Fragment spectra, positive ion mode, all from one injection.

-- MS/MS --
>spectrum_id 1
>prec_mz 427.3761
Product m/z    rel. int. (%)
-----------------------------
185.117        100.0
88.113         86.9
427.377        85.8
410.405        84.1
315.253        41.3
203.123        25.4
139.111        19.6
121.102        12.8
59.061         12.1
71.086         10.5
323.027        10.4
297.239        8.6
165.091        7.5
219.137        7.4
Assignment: C26H51O4+; most likely C26H50O4 as [M+H]+. No structure assigned. Observed at 5.5 min.

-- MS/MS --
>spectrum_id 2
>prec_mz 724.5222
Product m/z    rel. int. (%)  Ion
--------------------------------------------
724.523        100.0          precursor
361.273        56.8           C23H37O3+
364.261        32.1
583.506        19.4           C39H67O3+
484.280        5.3            C25H43NO6P+
279.267        2.7            C19H35O+
203.179        2.7            C15H23+
266.284        2.5            C18H36N+
706.515        2.2
269.225        2.2
438.297        1.5
119.085        1.0
330.278        0.9
722.208        0.9
Assignment: A weak lead: PE O-36:5, C41H74NO7P, [M+H]+. Estimated probability 0.59. Observed at 6.7 min.

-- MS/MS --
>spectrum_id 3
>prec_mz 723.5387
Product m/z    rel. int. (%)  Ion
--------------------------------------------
723.539        100.0          precursor
664.466        28.5           C36H68NNaO6P+ loss of C3H9N
540.474        19.4
146.981        0.5
Assignment: A weak lead: SM 34:2;O2, C39H77N2O6P, [M+Na]+. Estimated probability 0.55. Observed at 5.4 min.

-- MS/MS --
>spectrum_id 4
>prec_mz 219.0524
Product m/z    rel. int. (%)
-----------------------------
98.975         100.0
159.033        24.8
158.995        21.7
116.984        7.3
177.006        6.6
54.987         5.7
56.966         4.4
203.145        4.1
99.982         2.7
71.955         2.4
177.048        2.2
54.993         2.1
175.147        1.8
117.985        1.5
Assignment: Likely metal adduct ion. Estimated probability 0.60. Observed at 5.3 min.

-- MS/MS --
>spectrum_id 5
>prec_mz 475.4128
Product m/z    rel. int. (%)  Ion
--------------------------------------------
419.348        100.0
149.059        95.6           C9H9O2+
167.071        43.4
107.048        36.7           C7H7O+
475.419        24.6           precursor
163.112        14.2           C11H15O+
205.123        11.7           C13H17O2+
415.305        8.4
147.078        6.8
57.071         6.2
163.102        5.9
121.063        5.6
227.177        4.6            C17H23+
222.903        4.6
Assignment: C31H55O3+; most likely C31H54O3 as [M+H]+. No structure assigned. Class: Fatty Acyls. This scan alone may not settle the call. Estimated probability 0.91. Observed at 8.2 min.
Candidates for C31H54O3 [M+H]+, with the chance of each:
octadecyl 3-(3-tert-butyl-4-hydroxyphenyl)propanoate, CCCCCCCCCCCCCCCCCCOC(=O)CCc1ccc(O)c(C(C)(C)C)c1 (0.41)
tetradecyl 3-(3,5-ditert-butyl-4-hydroxyphenyl)propanoate, CCCCCCCCCCCCCCOC(=O)CCc1cc(C(C)(C)C)c(O)c(C(C)(C)C)c1 (0.09)
octadecyl 3-(3-butan-2-yl-4-hydroxyphenyl)propanoate, CCCCCCCCCCCCCCCCCCOC(=O)CCc1ccc(O)c(C(C)CC)c1 (0.06)
octadecyl 3-(2-tert-butyl-4-hydroxyphenyl)propanoate, CCCCCCCCCCCCCCCCCCOC(=O)CCc1ccc(O)cc1C(C)(C)C (0.05)
CC(C)CCCCCCCCCCCOC(=O)CCc1cc(C(C)(C)C)c(O)c(C(C)(C)C)c1 (0.03)
not listed (0.36)

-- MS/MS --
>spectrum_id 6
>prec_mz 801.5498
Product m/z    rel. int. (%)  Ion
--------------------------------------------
219.173        100.0          C15H23O+
801.547        65.5           precursor
784.524        22.2           C48H70N3O6+ loss of NH3
728.461        3.6
203.143        3.5
Assignment: [M+NH4]+ of C48H69N3O6; best candidate, uncertain: Irganox 3114, CC(C)(C)c1cc(Cn2c(=O)n(Cc3cc(C(C)(C)C)c(O)c(C(C)(C)C)c3)c(=O)n(Cc3cc(C(C)(C)C)c(O)c(C(C)(C)C)c3)c2=O)cc(C(C)(C)C)c1O. Class: Benzene and substituted derivatives. Estimated probability 0.65. Observed at 5.8 min.
Candidates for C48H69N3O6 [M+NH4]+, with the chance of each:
Irganox 3114, CC(C)(C)c1cc(Cn2c(=O)n(Cc3cc(C(C)(C)C)c(O)c(C(C)(C)C)c3)c(=O)n(Cc3cc(C(C)(C)C)c(O)c(C(C)(C)C)c3)c2=O)cc(C(C)(C)C)c1O (0.65)
not listed (0.35)

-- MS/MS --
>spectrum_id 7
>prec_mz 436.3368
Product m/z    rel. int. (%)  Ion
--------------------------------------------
149.024        100.0          C8H5O3+
436.340        82.5           precursor
419.316        65.1           C26H43O4+ loss of NH3
391.282        50.2           C24H39O4+ loss of C2H7N
167.032        25.3
419.172        17.9
275.162        9.0
419.253        7.7
395.276        7.4
256.963        6.7
71.086         5.6            C5H11+
88.113         3.5
71.095         3.2
127.141        2.8
Assignment: [M+NH4]+ of C26H42O4; probably Diisononyl phthalate, CC(C)CCCCCCOC(=O)c1ccccc1C(=O)OCCCCCCC(C)C or a near isomer. Class: Benzene and substituted derivatives. Estimated probability 0.80. Observed at 5.2 min.
Candidates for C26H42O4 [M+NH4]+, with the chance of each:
Diisononyl phthalate, CC(C)CCCCCCOC(=O)c1ccccc1C(=O)OCCCCCCC(C)C (0.50)
Bis(3,5,5-trimethylhexyl) phthalate, CC(CCOC(=O)c1ccccc1C(=O)OCCC(C)CC(C)(C)C)CC(C)(C)C (0.06)
Dinonyl phthalate, CCCCCCCCCOC(=O)c1ccccc1C(=O)OCCCCCCCCC (0.03)
not listed (0.41)

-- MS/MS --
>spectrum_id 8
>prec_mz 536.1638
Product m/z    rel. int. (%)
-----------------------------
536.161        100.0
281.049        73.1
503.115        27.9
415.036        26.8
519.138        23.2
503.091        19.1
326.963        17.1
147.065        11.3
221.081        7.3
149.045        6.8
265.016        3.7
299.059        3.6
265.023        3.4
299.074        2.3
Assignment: Likely siloxane background ion. Estimated probability 0.95. Observed at 6.9 min.

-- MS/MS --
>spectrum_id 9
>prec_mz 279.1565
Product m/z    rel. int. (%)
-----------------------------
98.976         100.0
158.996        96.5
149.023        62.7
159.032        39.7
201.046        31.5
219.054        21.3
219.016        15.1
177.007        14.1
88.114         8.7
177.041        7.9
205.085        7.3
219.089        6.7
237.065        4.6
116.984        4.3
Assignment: Probably not a sample metabolite as such: calcium adduct ion, CaC10H27N2O4+. Estimated probability 0.73. Observed at 5.3 min.

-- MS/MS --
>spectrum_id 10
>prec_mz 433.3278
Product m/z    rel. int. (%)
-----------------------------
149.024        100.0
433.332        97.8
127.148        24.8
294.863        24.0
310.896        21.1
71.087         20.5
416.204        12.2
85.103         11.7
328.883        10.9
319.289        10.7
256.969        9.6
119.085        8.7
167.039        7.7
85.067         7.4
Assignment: Best ion formula, uncertain: C27H45O4+. Observed at 5.2 min.

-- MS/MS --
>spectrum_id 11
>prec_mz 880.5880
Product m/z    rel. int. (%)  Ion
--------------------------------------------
603.533        100.0          C39H71O4+
863.562        16.3           C45H84O13P+ loss of NH3
880.586        15.2           precursor
Assignment: C45H87NO13P+; most likely C45H83O13P as [M+NH4]+. No structure assigned. Class: Glycerophospholipids. Estimated probability 1.00. Observed at 5.7 min.

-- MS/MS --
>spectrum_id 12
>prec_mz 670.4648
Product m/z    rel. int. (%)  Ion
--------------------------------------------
653.439        100.0          C40H61O7+ loss of NH3
670.462        45.5           precursor
119.086        27.6           C9H11+
519.369        4.8
385.299        2.8
413.323        2.3
533.383        2.0
533.341        1.3
635.435        1.2
Assignment: C40H64NO7+; most likely C40H60O7 as [M+NH4]+. No structure assigned. Estimated probability 0.79. Observed at 5.4 min.
Candidates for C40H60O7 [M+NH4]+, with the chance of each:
CCCCCCCCCCCCCCCCCC(=O)OCC(O)C1OC(c2ccc(C)cc2)OC2COC(c3ccc(C)cc3)OC21 (0.30)
CCCCCCCCCCCCCCCCCC(=O)OCC(O)C1OC(c2ccc(C)c(C)c2)OC2COC(c3ccccc3)OC21 (in silico) (0.03)
CCCCCCCCCCCCCCCC(=O)OCC(O)C1OC(c2ccc(CC)cc2)OC2COC(c3ccc(CC)cc3)OC21 (in silico) (0.03)
not listed (0.64)

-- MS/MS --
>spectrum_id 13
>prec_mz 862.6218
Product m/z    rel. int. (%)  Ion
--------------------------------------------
862.616        100.0          precursor
844.607        89.6
520.505        77.9           C34H66NO2+
264.267        21.5           C18H34N+
538.517        14.2           C34H68NO3+
502.496        9.1            C34H64NO+
682.560        4.0            C40H76NO7+
282.278        2.6
804.547        2.6
490.500        2.2
252.268        1.7
802.535        1.6
504.515        1.4
700.572        1.2
Assignment: A weak lead: Hex2Cer 34:1;O2, C46H87NO13, [M+H]+. Estimated probability 0.67. Observed at 5.9 min.

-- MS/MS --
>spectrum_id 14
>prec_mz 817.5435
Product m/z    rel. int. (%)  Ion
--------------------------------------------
817.547        100.0          precursor
219.174        33.9           C15H23O+
730.534        25.8
688.393        8.7            C40H54N3O7+
526.292        6.3
470.224        6.2
744.463        5.9
184.071        4.7            C7H10N3O3+
179.106        4.6            C11H15O2+
632.328        4.3            C36H46N3O7+
576.264        3.8
772.527        3.5            C47H70N3O6+ loss of CH3NO
628.529        2.7
364.183        2.5
Assignment: Best ion formula, uncertain: C48H73N4O7+. Estimated probability 0.59. Observed at 5.9 min.

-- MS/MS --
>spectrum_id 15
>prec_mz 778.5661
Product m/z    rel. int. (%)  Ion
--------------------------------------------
778.570        100.0          precursor
637.552        21.4
387.289        20.8           C25H39O3+
361.272        8.5            C23H37O3+
392.292        8.3
418.307        6.0            C22H45NO4P+
389.305        3.3            C25H41O3+
510.295        1.7            C27H45NO6P+
579.530        1.6            C37H71O4+
760.556        1.5
386.276        1.4
720.577        1.4
390.273        1.3
484.279        1.3            C25H43NO6P+
Assignment: Composition C45H81NO7P+; not identified further. Class: Glycerophospholipids. Estimated probability 1.00. Observed at 7.3 min.

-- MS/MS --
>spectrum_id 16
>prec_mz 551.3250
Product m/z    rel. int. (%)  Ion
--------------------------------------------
551.327        100.0          precursor
439.203        80.5           C26H32O4P+
495.266        67.0           C30H40O4P+ loss of C4H8
383.142        34.4           C22H24O4P+
327.079        21.7           C18H16O4P+
430.370        7.9
397.428        7.6
446.367        4.6
251.045        3.5            C12H12O4P+
379.420        3.2
469.369        2.4
147.119        2.0
Assignment: [M+H]+ of C34H47O4P; best candidate, uncertain: bis(2,4-ditert-butylphenyl) phenyl phosphate, CC(C)(C)c1ccc(OP(=O)(Oc2ccccc2)Oc2ccc(C(C)(C)C)cc2C(C)(C)C)c(C(C)(C)C)c1. Class: Organic phosphoric acids and derivatives. Estimated probability 0.55. Observed at 5.7 min.
Candidates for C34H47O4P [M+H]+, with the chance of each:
bis(2,4-ditert-butylphenyl) phenyl phosphate, CC(C)(C)c1ccc(OP(=O)(Oc2ccccc2)Oc2ccc(C(C)(C)C)cc2C(C)(C)C)c(C(C)(C)C)c1 (0.55)
not listed (0.45)

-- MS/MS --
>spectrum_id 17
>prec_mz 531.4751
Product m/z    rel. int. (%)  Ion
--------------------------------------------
475.417        100.0
419.352        76.4           C27H47O3+
149.059        47.8           C9H9O2+
107.049        37.3           C7H7O+
167.071        22.9
475.388        8.3
163.106        3.2
Assignment: Best ion formula, uncertain: C35H63O3+. Class: Fatty Acyls. Estimated probability 0.90. Observed at 8.2 min.

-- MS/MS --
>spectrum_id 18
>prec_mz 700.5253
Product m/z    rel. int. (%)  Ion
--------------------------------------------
700.525        100.0          precursor
337.273        54.9           C21H37O3+
364.261        24.4
559.508        14.5           C37H67O3+
460.282        3.9            C23H43NO6P+
266.284        2.0
279.267        2.0
682.518        1.4
263.235        0.8
438.294        0.8
135.117        0.7
306.278        0.7
420.286        0.6
Assignment: A weak lead: PE O-34:3, C39H74NO7P, [M+H]+. Estimated probability 0.58. Observed at 6.8 min.

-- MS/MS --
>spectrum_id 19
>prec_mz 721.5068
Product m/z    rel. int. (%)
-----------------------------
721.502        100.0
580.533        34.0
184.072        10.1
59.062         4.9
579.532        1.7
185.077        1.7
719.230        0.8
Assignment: Best ion formula, uncertain: C44H70N2O4P+. Another ion of the same compound would help confirm this. Observed at 7.7 min.

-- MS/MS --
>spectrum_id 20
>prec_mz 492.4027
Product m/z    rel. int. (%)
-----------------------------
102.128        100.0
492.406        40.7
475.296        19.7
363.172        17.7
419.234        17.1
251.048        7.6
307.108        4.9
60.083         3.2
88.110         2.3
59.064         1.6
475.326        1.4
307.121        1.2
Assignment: Low-mass fragments fit 102.128 C6H16N+. Candidate ion formulas, none certain: C30H54NO4+, score 0.32. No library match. Observed at 5.2 min.

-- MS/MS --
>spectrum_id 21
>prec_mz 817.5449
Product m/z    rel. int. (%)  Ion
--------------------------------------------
817.540        100.0          precursor
219.174        72.6           C15H23O+
564.341        58.3           C33H46N3O5+
688.393        25.2           C40H54N3O7+
782.505        23.4           C48H68N3O6+ loss of H2O + NH3
632.333        18.6           C36H46N3O7+
346.175        16.0           C18H24N3O4+
744.456        14.8           C44H62N3O7+ loss of C4H11N
217.158        14.1           C15H21O+
260.165        6.4            C16H22NO2+
163.112        2.6
576.264        2.5
179.106        2.2
800.520        2.0
Assignment: C48H73N4O7+; most likely C48H69N3O7 as [M+NH4]+. No structure assigned. Class: Benzene and substituted derivatives. Estimated probability 0.74. Observed at 5.3 min.
Candidates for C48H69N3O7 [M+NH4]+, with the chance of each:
CC(C)(C)c1cc(Cn2c(=O)n(Cc3cc(C(C)(C)C)c(O)c(C(C)(C)C)c3)c(=O)n(C(O)c3cc(C(C)(C)C)c(O)c(C(C)(C)C)c3)c2=O)cc(C(C)(C)C)c1O (in silico) (0.12)
CC(C)(C)c1cc(Cn2c(=O)n(Cc3cc(C(C)(C)C)c(O)c(C(C)(C)C)c3)c(=O)n(Cc3cc(C(C)(C)C)c(O)c(C(C)(C)CO)c3)c2=O)cc(C(C)(C)C)c1O (in silico) (0.04)
not listed (0.84)

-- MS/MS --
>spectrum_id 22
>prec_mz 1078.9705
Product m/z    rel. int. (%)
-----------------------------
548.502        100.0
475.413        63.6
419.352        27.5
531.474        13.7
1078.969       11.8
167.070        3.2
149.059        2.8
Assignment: Best ion formula, uncertain: C70H128NO6+. Another ion of the same compound would help confirm this. Much of the strong signal is not assigned to this ion. Observed at 8.2 min.

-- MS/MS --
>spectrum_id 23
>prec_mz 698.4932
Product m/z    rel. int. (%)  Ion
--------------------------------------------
681.472        100.0          C42H65O7+ loss of NH3
698.498        42.4           precursor
119.086        24.2           C9H11+
547.398        4.9            C33H55O6+
413.328        3.6
561.373        2.4
Assignment: Best ion formula, uncertain: C42H68NO7+. Estimated probability 0.58. Observed at 6.1 min.
Candidates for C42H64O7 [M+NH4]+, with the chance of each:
CCCCCCCCCCCCCCCCCC(=O)OCC(O)C1OC(c2ccc(C)c(C)c2)OC2COC(c3ccc(C)c(C)c3)OC21 (0.14)
not listed (0.86)

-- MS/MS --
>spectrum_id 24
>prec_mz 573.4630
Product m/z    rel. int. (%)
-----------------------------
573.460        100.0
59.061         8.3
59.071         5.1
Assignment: Best ion formula, uncertain: C35H66KO3+. Another ion of the same compound would help confirm this. Observed at 7.9 min.

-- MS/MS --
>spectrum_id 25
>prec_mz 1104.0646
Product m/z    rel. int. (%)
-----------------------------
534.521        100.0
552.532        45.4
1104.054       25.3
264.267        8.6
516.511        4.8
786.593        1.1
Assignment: Best ion formula, uncertain: C70H139N2O6+. Much of the strong signal is not assigned to this ion. Observed at 7.2 min.

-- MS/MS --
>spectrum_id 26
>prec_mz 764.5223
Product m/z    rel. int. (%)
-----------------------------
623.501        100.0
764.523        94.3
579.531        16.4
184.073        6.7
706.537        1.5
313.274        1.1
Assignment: Composition C43H75NO8P+; not identified further. Observed at 6.3 min.

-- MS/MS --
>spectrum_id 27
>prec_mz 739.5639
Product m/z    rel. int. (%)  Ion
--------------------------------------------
739.566        100.0          precursor
680.498        30.3           C37H72NNaO6P+ loss of C3H9N
556.503        17.6           C35H67NNaO2+
184.072        4.5
703.579        2.9
703.552        1.7
146.981        0.9
599.501        0.8
737.202        0.6
598.502        0.6
Assignment: C40H81N2NaO6P+; most likely C40H81N2O6P as [M+Na]+. No structure assigned. Class: Sphingolipids. Estimated probability 0.87. Observed at 6.4 min.

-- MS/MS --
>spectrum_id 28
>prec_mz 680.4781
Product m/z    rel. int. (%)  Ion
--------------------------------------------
663.449        100.0          C42H64O4P+ loss of NH3
607.388        29.7           C38H56O4P+ loss of C4H11N
551.325        22.1           C34H48O4P+
495.263        19.0           C30H40O4P+
680.476        11.0           precursor
439.200        4.2            C26H32O4P+
383.139        1.3
Assignment: Likely Tris(2,4-di-tert-butylphenyl)phosphate, CC(C)(C)c1ccc(OP(=O)(Oc2ccc(C(C)(C)C)cc2C(C)(C)C)Oc2ccc(C(C)(C)C)cc2C(C)(C)C)c(C(C)(C)C)c1 (C42H63O4P, [M+NH4]+). Class: Organic phosphoric acids and derivatives. Estimated probability 0.73. Observed at 7.7 min.
Candidates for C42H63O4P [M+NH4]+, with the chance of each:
Tris(2,4-di-tert-butylphenyl)phosphate, CC(C)(C)c1ccc(OP(=O)(Oc2ccc(C(C)(C)C)cc2C(C)(C)C)Oc2ccc(C(C)(C)C)cc2C(C)(C)C)c(C(C)(C)C)c1 (0.73)
tris(3,5-ditert-butylphenyl) phosphate, CC(C)(C)c1cc(OP(=O)(Oc2cc(C(C)(C)C)cc(C(C)(C)C)c2)Oc2cc(C(C)(C)C)cc(C(C)(C)C)c2)cc(C(C)(C)C)c1 (0.04)
not listed (0.23)

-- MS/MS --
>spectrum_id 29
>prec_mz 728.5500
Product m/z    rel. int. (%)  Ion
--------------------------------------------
728.556        100.0          precursor
337.273        55.2           C21H37O3+
392.292        27.3
587.537        18.6           C39H71O3+
460.282        4.1            C23H43NO6P+
339.289        3.3            C21H39O3+
307.300        2.4            C21H39O+
294.317        2.1
390.276        1.8
710.546        1.8
466.329        1.0
263.238        0.8
569.526        0.7
306.281        0.6
Assignment: A weak lead: PE O-36:3, C41H78NO7P, [M+H]+. Estimated probability 0.52. Observed at 7.4 min.

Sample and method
Source: Homo sapiens
Study design: Lipidomics of retinal exudates in Coats disease, comparing subretinal fluid and cyst/blood-derived material with plasma from patients and a control. Pooled plasma, lipid standards and experiment pools serve as quality and reference samples.
Material: plasma
Clinical group: Coats disease
Project: Metabolomics Workbench ST000669 - GNPS - Characterization of Retinal Exudates in Coats Disease - lipid profile
Tags: Metabolomics Workbench, ST000669, MS analysis
Repository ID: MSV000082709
